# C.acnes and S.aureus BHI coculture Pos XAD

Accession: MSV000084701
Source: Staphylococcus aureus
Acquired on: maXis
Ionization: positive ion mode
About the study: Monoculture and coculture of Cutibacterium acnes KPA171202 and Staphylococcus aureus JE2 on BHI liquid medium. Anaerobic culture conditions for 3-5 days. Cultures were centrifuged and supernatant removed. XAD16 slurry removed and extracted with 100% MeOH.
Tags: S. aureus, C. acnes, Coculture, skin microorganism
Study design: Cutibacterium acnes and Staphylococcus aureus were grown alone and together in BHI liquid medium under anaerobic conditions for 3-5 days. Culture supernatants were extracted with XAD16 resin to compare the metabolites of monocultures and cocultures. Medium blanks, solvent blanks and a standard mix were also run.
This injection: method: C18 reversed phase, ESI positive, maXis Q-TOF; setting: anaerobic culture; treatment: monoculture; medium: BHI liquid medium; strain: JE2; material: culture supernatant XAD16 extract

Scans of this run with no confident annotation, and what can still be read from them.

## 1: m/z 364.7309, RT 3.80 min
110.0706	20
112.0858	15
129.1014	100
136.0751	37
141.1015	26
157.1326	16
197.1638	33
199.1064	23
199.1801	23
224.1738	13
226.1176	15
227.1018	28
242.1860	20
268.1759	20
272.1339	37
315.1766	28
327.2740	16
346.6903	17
Low-mass fragments fit 112.0858 C5H10N3+, 110.0706 C5H8N3+. Often a marker: 110.0706 (histidine immonium); isomers are possible. No formula scored well. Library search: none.

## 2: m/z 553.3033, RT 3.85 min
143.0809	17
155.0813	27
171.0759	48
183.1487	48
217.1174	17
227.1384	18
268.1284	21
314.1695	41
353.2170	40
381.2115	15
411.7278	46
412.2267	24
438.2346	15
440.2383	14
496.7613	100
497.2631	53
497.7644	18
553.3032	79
Ion formula probably C30H41N4O6+. This spectrum alone may not be enough to confirm it.
Annotated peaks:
- 143.0809 = C6H11N2O2+
- 155.0813 = C7H11N2O2+
- 171.0759 = C7H11N2O3+
- 183.1487 = C10H19N2O+
- 217.1174 = C9H17N2O4+
- 227.1384 = C11H19N2O3+
- 268.1284 = C12H18N3O4+
- 314.1695 = C14H24N3O5+
- 353.2170 = C17H29N4O4+
- 381.2115 = C18H29N4O5+
- 412.2267 = C28H30NO2+
- 440.2383 = C24H32N4O4+•
- 497.2631 = C28H37N2O6+
- 553.3032 = C30H41N4O6+ (precursor)
Candidates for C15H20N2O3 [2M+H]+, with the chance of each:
- Cyclo(Tyr-Leu), CC(C)CC1NC(=O)C(Cc2ccc(O)cc2)NC1=O, p=0.30
- CCC(C)C1NC(=O)C(Cc2ccc(O)cc2)NC1=O, p=0.07
- none of these, p=0.63

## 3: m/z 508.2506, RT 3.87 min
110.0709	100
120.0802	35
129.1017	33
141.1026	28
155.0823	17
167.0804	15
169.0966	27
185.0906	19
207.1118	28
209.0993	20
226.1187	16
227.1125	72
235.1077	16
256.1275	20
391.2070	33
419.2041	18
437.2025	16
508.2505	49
Likely formula C22H33N7O7 ([M+H]+, ion C22H34N7O7+).
Annotated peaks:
- 110.0709 = C5H8N3+
- 120.0802 = C8H10N+
- 129.1017 = C6H13N2O+
- 141.1026 = C7H13N2O+
- 167.0804 = C8H11N2O2+
- 169.0966 = C8H13N2O2+
- 185.0906 = C8H13N2O3+
- 207.1118 = C11H15N2O2+
- 226.1187 = C10H16N3O3+
- 235.1077 = C12H15N2O3+
- 256.1275 = C11H18N3O4+
- 391.2070 = C18H27N6O4+
- 419.2041 = C19H27N6O5+
- 437.2025 = C20H29N4O7+
- 508.2505 = C22H34N7O7+ (precursor)
